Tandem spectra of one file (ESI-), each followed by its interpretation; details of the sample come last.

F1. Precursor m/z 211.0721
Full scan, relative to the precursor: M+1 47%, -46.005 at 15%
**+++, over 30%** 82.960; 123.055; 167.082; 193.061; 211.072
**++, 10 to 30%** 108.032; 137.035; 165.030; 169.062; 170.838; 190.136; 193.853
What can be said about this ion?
Neutral losses: H2O to 193.061, C2H2O to 169.062, CO2 to 167.082, C2H6O to 165.030. RT 1.1 min. CE 57.

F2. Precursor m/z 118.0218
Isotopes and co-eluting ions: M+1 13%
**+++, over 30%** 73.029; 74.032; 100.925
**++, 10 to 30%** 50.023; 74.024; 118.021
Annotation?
Best ion formula, uncertain: C4H5O4-. What was isolated is the M+1 isotope of that ion. RT 1.2 min. CE 57.

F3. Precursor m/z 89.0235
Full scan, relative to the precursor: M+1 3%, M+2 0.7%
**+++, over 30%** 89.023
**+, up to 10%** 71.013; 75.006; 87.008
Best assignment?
Best ion formula, uncertain: C3H5O3-. RT 1.2 min. CE 57.

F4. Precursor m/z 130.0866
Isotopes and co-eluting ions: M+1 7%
**+++, over 30%** 130.086 [precursor]
**++, 10 to 30%** 88.040 [C3H6NO2- (C3H6 lost)]
**+, up to 10%** 84.431
Annotation?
Ion formula C6H12NO2-; adduct and structure open. Likely class: Carboxylic acids and derivatives. A better scan would help confirm this. RT 1.2 min. CE 57.

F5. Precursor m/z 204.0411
**+++, over 30%** 72.008 [C2H2NO2-]; 118.040 [C6H4N3- (C3H2O3 lost)]; 160.051 [C8H6N3O- (CO2 lost)]
**++, 10 to 30%** 79.956; 128.034; 140.035
**+, up to 10%** 55.018 [C3H3O-]; 80.964; 87.044; 112.039; 204.040 [precursor]
Annotation?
Ion C9H6N3O3-, likely [M-H]- of C9H7N3O3; structure open. The spectrum may be mixed. RT 1.2 min. CE 57.

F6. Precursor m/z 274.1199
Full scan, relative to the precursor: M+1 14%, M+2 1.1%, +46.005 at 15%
**+++, over 30%** 124.027; 203.082 [C11H11N2O2- (C3H5NO lost)]; 274.120 [precursor]
**++, 10 to 30%** 111.019 [C4H3N2O2-]; 215.082 [C12H11N2O2- (C2H5NO lost)]; 231.113 [C13H15N2O2- (HNCO lost)]
**+, up to 10%** 58.029 [C2H4NO-]; 71.024 [C2H3N2O-]; 71.982; 112.027; 146.060 [C9H8NO-]; 158.061 [C10H8NO-]; 188.107 [C12H14NO- (C2H2N2O2 lost)]; 199.082; 242.182
What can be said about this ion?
Likely Cyclo(S-Phe-S-Gln), NC(=O)CCC1NC(=O)C(Cc2ccccc2)NC1=O or a close isomer (C14H17N3O3, [M-H]-). Likely class: Carboxylic acids and derivatives. RT 1.2 min. CE 57.
Possible structures for C14H17N3O3 [M-H]- (probability): 0.71 Cyclo(S-Phe-S-Gln), NC(=O)CCC1NC(=O)C(Cc2ccccc2)NC1=O; 0.29 none of these

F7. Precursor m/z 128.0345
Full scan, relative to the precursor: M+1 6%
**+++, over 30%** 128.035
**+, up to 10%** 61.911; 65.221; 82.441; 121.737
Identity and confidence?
Ion formula C5H6NO3-; adduct and structure open. A better scan would help confirm this. RT 1.2 min. CE 57.

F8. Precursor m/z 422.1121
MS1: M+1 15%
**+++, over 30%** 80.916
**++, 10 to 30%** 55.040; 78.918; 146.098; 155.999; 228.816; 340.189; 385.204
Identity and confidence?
Best ion formula, uncertain: C17H23BrN7O-. What was isolated is the M+2 isotope of that ion. RT 1.2 min. CE 57.

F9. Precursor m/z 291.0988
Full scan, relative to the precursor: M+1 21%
**+++, over 30%** 203.119 [C12H15N2O- (C2O4 lost)]; 247.109 [C13H15N2O3- (CO2 lost)]; 291.099 [precursor]
**++, 10 to 30%** 88.039 [C3H6NO2-]; 116.049 [C8H6N-]; 130.065 [C9H8N-]; 131.037
**+, up to 10%** 78.918; 79.956; 132.044 [C8H6NO-]; 132.081 [C9H10N-]; 140.126; 169.214; 172.172; 175.087 [C10H11N2O-]; 185.108 [C12H13N2-]; 216.182
Which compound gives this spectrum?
Best ion formula, uncertain: C14H15N2O5-. RT 1.2 min. CE 57.

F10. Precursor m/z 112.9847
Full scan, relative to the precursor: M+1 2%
**+++, over 30%** 68.995 [CF3- (CO2 lost)]
**+, up to 10%** 112.985 [precursor]
What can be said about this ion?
[M-H]- of C2HF3O2, probably Trifluoroacetic acid, O=C(O)C(F)(F)F. Likely class: Carboxylic acids and derivatives. A better scan would help confirm this. RT 1.2 min. CE 57.
Possible structures for C2HF3O2 [M-H]- (probability): 0.78 Trifluoroacetic acid, O=C(O)C(F)(F)F; 0.22 none of these

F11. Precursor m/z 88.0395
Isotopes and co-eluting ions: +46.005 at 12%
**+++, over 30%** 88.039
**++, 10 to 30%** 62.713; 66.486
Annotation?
Best ion formula, uncertain: C3H6NO2-. May be an in-source fragment. RT 1.2 min. CE 57.

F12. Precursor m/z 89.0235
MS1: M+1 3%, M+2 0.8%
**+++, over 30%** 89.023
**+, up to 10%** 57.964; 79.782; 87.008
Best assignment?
Ion formula C3H5O3-; adduct and structure open. A better scan would help confirm this. RT 1.2 min. CE 57.

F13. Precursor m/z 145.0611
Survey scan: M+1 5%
**+++, over 30%** 102.055 [C4H8NO2- (HNCO lost)]; 115.920
**++, 10 to 30%** 80.995; 84.007 [C3H2NO2- (C2H7NO lost)]; 130.833
What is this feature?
Ion C5H9N2O3-, likely [M-H]- of C5H10N2O3; structure open. A better scan would help confirm this. RT 1.2 min. CE 57.
Possible structures for C5H10N2O3 [M-H]- (probability): 0.31 beta-Ureidoisobutyric acid, CC(CNC(N)=O)C(=O)O; 0.05 4-Ureido-butyric acid, NC(=O)NCCCC(=O)O; 0.64 none of these

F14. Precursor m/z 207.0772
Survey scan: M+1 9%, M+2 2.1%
**+++, over 30%** 164.071 [C9H10NO2- (HNCO lost)]
**++, 10 to 30%** 78.918; 80.916; 80.964; 147.044 [C9H7O2- from *C(Cc1ccccc1)C(=O)O]
**+, up to 10%** 72.008 [C2H2NO2-]; 79.956
Annotation?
[M-H]- of C10H12N2O3, probably N-carbamoylphenylalanine, NC(=O)NC(Cc1ccccc1)C(=O)O. RT 1.2 min. CE 57.
Possible structures for C10H12N2O3 [M-H]- (probability): 0.77 N-carbamoylphenylalanine, NC(=O)NC(Cc1ccccc1)C(=O)O; 0.23 none of these

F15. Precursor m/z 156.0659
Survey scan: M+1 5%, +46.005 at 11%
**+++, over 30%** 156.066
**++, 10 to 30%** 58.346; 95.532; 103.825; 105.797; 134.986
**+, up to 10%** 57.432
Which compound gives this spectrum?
Best ion formula, uncertain: C7H10NO3-. A better scan would help confirm this. RT 1.3 min. CE 57.

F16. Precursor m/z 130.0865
**+++, over 30%** 88.040 [C3H6NO2- (C3H6 lost)]
**+, up to 10%** 130.087 [precursor]
Which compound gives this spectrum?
Ion formula C6H12NO2-; adduct and structure open. Likely class: Carboxylic acids and derivatives. A better scan would help confirm this. The spectrum may be mixed. RT 1.3 min. CE 57.

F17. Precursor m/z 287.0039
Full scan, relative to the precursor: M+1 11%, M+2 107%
**+++, over 30%** 78.918 [Br-]
**+, up to 10%** 57.899; 80.916; 140.157; 155.019; 163.001; 164.849
What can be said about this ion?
Tentatively Propallylonal, C=C(Br)CC1(C(C)C)C(=O)NC(=O)NC1=O (C10H13BrN2O3, [M-H]-). A better scan would help confirm this. RT 1.3 min. CE 57.
Possible structures for C10H13BrN2O3 [M-H]- (probability): 0.61 Propallylonal, C=C(Br)CC1(C(C)C)C(=O)NC(=O)NC1=O; 0.39 none of these

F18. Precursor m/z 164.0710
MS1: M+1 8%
**+++, over 30%** 72.008 [C2H2NO2- (C7H8 lost)]; 147.044 [C9H7O2- (NH3 lost)]; 164.071 [precursor]
Best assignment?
Phenylalanine, NC(Cc1ccccc1)C(=O)O; C9H11NO2, [M-H]-. No standard was run. RT 1.3 min. CE 57.
Possible structures for C9H11NO2 [M-H]- (probability): 0.97 Phenylalanine, NC(Cc1ccccc1)C(=O)O; 0.03 none of these

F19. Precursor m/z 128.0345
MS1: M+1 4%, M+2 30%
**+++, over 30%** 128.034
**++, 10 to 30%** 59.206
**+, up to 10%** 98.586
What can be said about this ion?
Ion formula C5H6NO3-; adduct and structure open. A better scan would help confirm this. RT 1.3 min. CE 57.

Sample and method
Instrument: Thermo Q Exactive HF hybrid Orbitrap
Sample: run type: medium control; medium: Brain Heart Infusion; dose: 20 µM; material: bacterial growth medium; chromatography: HILIC; ACQUITY UPLC BEH Amide (150 x 2.1mm,1.7um); factor: Mecillinam
Title: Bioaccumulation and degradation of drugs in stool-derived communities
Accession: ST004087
